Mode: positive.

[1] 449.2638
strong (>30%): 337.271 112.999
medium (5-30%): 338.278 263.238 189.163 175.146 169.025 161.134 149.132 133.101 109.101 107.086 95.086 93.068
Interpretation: Tentatively CCCCCC=CCC=CCCCCCCCC(=O)OCC(O)COP(=O)(O)OC or a related isomer (C22H41O7P, [M+H]+). Likely class: Glycerophospholipids. This scan alone may not settle the call. Confidence 0.53. Retention 8.1 min.
Peaks: 337.271 = C21H37O3+; 189.163 = C14H21+; 149.132 = C11H17+; 133.101 = C10H13+; 112.999 = CH6O4P+; 109.101 = C8H13+; 107.086 = C8H11+
Candidates for C22H41O7P [M+H]+, with the chance of each: CCCCCC=CCC=CCCCCCCCC(=O)OCC(O)COP(=O)(O)OC: 0.53; CCCCCC=CCC=CCCCCCCCC(=O)OC(CO)COP(=O)(O)OC (in silico): 0.04; none of these: 0.43

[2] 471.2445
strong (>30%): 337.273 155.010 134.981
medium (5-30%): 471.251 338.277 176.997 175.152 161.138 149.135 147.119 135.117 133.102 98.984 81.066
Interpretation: Tentatively CCCCCC=CCC=CCCCCCCCC(=O)OCC(O)COP(=O)(O)OC or a related isomer (C22H41O7P, [M+Na]+). Likely class: Glycerophospholipids. This scan alone may not settle the call. Confidence 0.56. Retention 8.1 min.
Peaks: 471.251 = C22H41NaO7P+ (precursor); 337.273 = C21H37O3+; 135.117 = C10H15+; 134.981 = CH5NaO4P+; 133.102 = C10H13+
Candidates for C22H41O7P [M+Na]+, with the chance of each: CCCCCC=CCC=CCCCCCCCC(=O)OCC(O)COP(=O)(O)OC: 0.56; CCCCCC=CCC=CCCCCCCCC(=O)OC(CO)COP(=O)(O)OC (in silico): 0.04; none of these: 0.40

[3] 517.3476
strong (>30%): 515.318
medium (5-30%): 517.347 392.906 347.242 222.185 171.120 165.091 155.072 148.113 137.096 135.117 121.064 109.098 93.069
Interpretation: Low-mass fragments fit 165.091 C10H13O2+, 137.096 C9H13O+, 135.117 C10H15+, 93.069 C7H9+. Retention 8.1 min.

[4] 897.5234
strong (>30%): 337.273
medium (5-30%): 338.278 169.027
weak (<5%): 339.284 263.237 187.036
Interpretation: Tentative composition C44H83O14P2+. Confidence 0.62. Retention 8.1 min.
Peaks: 337.273 = C21H37O3+
Candidates for C22H41O7P [2M+H]+, with the chance of each: CCCCCC=CCC=CCCCCCCCC(=O)OCC(O)COP(=O)(O)OC: 0.30; none of these: 0.70

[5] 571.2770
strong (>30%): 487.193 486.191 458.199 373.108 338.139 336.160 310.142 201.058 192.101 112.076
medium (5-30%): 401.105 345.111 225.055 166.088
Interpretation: Tentatively O=C(C1C=CC(c2ccc3c(c2)OCO3)C(C=Cc2ccc3c(c2)OCO3)C1C(=O)N1CCCCC1)N1CCCCC1 or a related isomer (C34H38N2O6, [M+H]+). Likely class: Benzodioxoles. Confidence 0.51. Retention 8.2 min.
Peaks: 486.191 = C29H28NO6+ loss of C5H11N; 458.199 = C31H26N2O2+•; 373.108 = C23H17O5+; 345.111 = C22H17O4+; 338.139 = C20H20NO4+; 336.160 = C21H22NO3+; 310.142 = C19H20NO3+; 225.055 = C14H9O3+; 192.101 = C11H14NO2+; 112.076 = C6H10NO+
Candidates for C34H38N2O6 [M+H]+, with the chance of each: O=C(C1C=CC(c2ccc3c(c2)OCO3)C(C=Cc2ccc3c(c2)OCO3)C1C(=O)N1CCCCC1)N1CCCCC1: 0.21; O=C(C1C=CC(c2ccc3c(c2)OCO3)C(C(=O)N2CCCCC2)C1C=Cc1ccc2c(c1)OCO2)N1CCCCC1: 0.13; Pipercyclobutanamide A(rel), O=C(C=CC1C(C=Cc2ccc3c(c2)OCO3)C(C(=O)N2CCCCC2)C1c1ccc2c(c1)OCO2)N1CCCCC1: 0.05; O=C(C=CC1C(c2ccc3c(c2)OCO3)C=CC(C(=O)N2CCCCC2)C1c1ccc2c(c1)OCO2)N1CCCCC1: 0.05; O=C(C1C(C=Cc2ccc3c(c2)OCO3)C(C=Cc2ccc3c(c2)OCO3)C1C(=O)N1CCCCC1)N1CCCCC1: 0.03; none of these: 0.53

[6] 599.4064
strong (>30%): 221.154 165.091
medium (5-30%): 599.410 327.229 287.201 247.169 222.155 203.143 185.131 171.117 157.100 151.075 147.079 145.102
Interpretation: Tentative composition C40H55O4+. Likely class: Prenol lipids. Confidence 0.76. Retention 8.4 min.
Peaks: 599.410 = C40H55O4+ (precursor); 287.201 = C19H27O2+; 247.169 = C16H23O2+; 221.154 = C14H21O2+; 203.143 = C14H19O+; 171.117 = C13H15+; 165.091 = C10H13O2+; 157.100 = C12H13+; 151.075 = C9H11O2+; 145.102 = C11H13+

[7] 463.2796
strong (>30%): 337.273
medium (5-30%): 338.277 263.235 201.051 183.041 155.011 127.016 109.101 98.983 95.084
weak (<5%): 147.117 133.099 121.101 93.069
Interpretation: Tentatively CCCCCC=CCC=CCCCCCCCC(=O)OCC(O)COP(=O)(O)OCC or a related isomer (C23H43O7P, [M+H]+). Likely class: Glycerophospholipids. Confidence 0.52. Retention 8.5 min.
Peaks: 337.273 = C21H37O3+; 201.051 = C5H14O6P+; 183.041 = C5H12O5P+; 155.011 = C3H8O5P+; 147.117 = C11H15+; 127.016 = C2H8O4P+; 109.101 = C8H13+; 98.983 = H4O4P+; 95.084 = C7H11+
Candidates for C23H43O7P [M+H]+, with the chance of each: CCCCCC=CCC=CCCCCCCCC(=O)OCC(O)COP(=O)(O)OCC: 0.33; CCCCCC=CCC=CCCCCCCCC(=O)OC(CO)COP(=O)(O)OCC (in silico): 0.05; none of these: 0.62

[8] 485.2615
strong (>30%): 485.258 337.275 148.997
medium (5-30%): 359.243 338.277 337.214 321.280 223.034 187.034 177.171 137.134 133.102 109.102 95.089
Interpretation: Tentative composition C23H43NaO7P+. Another ion of the same compound would help confirm this. Retention 8.5 min.

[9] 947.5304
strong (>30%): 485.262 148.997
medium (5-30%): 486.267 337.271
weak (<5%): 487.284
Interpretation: Tentative composition C46H86NaO14P2+. Confidence 0.85. Retention 8.6 min.
Peaks: 485.262 = C23H43NaO7P+; 148.997 = C2H7NaO4P+

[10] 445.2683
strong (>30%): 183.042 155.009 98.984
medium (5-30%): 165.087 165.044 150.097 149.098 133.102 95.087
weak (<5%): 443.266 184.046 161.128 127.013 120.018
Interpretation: Tentative composition C23H42O6P+. Another ion of the same compound would help confirm this. Confidence 0.68. Retention 8.6 min.
Peaks: 183.042 = C5H12O5P+; 155.009 = C3H8O5P+; 133.102 = C10H13+; 98.984 = H4O4P+

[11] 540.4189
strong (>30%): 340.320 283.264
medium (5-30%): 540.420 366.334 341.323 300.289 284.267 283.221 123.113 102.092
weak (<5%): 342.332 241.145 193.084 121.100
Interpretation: Ion C31H58NO6+, likely [M+H]+ of C31H57NO6; structure open. Likely class: Fatty Acyls. Confidence 0.80. Retention 8.6 min.
Peaks: 540.420 = C31H58NO6+ (precursor); 340.320 = C21H42NO2+; 300.289 = C18H38NO2+; 283.264 = C18H35O2+; 102.092 = C5H12NO+
Candidates for C31H57NO6 [M+H]+, with the chance of each: CCCCCCCCCCCCCCCC(=O)OCCN1C(C)(C)CC(OC(=O)CCC(=O)O)CC1(C)C (in silico): 0.23; none of these: 0.77

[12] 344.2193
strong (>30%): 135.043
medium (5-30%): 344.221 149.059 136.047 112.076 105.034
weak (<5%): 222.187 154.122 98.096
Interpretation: Candidate ion formulas, none certain: C21H30NO3+ 0.66. The first would be C21H29NO3 as [M+H]+. Under C21H30NO3+: assigned ions: 149.059 C9H9O2+, 135.043 C8H7O2+, 112.076 C6H10NO+. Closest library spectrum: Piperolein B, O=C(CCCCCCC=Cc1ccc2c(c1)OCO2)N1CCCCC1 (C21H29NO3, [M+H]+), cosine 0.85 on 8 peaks; too weak to name it. Retention 8.6 min.

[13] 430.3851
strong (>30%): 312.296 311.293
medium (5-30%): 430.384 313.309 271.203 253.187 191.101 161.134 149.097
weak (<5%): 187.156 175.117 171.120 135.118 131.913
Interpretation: Tentatively bis(2-hydroxyethyl)-methyl-(2-octadecanoyloxyethyl)azanium, CCCCCCCCCCCCCCCCCC(=O)OCC[N+](C)(CCO)CCO or a related isomer (C25H52NO4, [M]+). Confidence 0.59. Retention 8.6 min.
Peaks: 430.384 = C25H52NO4+ (precursor); 313.309 = C20H41O2+; 311.293 = C20H39O2+; 149.097 = C10H13O+
Candidates, with the chance of each: bis(2-hydroxyethyl)-methyl-(2-octadecanoyloxyethyl)azanium, CCCCCCCCCCCCCCCCCC(=O)OCC[N+](C)(CCO)CCO as [M]+: 0.59; 2-(2-prop-2-enoxyethoxy)ethyl octadecanoate, C=CCOCCOCCOC(=O)CCCCCCCCCCCCCCCCC as [M+NH4]+: 0.04; 2-[2-[2-(methylamino)ethoxy]ethoxy]ethyl octadecanoate, CCCCCCCCCCCCCCCCCC(=O)OCCOCCOCCNC as [M+H]+: 0.03; none of these: 0.34

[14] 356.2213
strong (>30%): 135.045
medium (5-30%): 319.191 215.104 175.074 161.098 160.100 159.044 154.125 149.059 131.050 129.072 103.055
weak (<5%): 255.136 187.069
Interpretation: Composition C22H30NO3+; not identified further. This scan alone may not settle the call. Retention 8.7 min.

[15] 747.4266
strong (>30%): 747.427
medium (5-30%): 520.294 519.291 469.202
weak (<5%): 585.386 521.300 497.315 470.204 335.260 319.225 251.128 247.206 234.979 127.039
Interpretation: Low-mass fragments fit 127.039 C6H7O3+. Retention 8.7 min.

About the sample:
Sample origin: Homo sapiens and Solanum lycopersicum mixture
Instrument: maXis
Preparation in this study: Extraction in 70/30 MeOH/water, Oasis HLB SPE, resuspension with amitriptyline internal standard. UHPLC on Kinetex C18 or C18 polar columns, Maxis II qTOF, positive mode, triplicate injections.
Sample metadata: material: mixture of human serum (NIST SRM 1950), human fecal extracts and tomato seedling extract; extract: 70/30 methanol/water, SPE Oasis HLB; serum percent: 0
Dataset: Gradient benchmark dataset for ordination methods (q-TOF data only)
